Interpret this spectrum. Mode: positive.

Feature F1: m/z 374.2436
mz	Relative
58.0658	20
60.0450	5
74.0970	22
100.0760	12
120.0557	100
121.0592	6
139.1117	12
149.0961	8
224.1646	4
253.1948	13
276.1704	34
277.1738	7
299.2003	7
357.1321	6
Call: Candidate ion formulas, none certain: C21H32N3O3+, score 0.67. Top candidate: [M+H]+ of C21H31N3O3. Under C21H32N3O3+: fragments: 299.2003 C20H27O2+, 276.1704 C15H22N3O2+, 253.1948 C19H25+, 224.1646 C13H22NO2+, 149.0961 C10H13O+, 139.1117 C9H15O+, 120.0557 C6H6N3+, 100.0760 C5H10NO+, 74.0970 C4H12N+, 60.0450 C2H6NO+, 58.0658 C3H8N+. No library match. Retention time: 4.1 min.

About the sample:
Source given for the study: environmental samples
MS platform: Q Exactive HF
Preparation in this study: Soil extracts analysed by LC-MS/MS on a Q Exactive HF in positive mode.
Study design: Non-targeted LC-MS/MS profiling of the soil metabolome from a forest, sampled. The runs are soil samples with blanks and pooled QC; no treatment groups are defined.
Material: forest soil
Method: positive mode LC-MS/MS, Q Exactive HF
Setting: forest
Dataset: Tuebingen Forest Soil Meta-Metabolome
Tags: Soil, Meta-Metabolome
Accession: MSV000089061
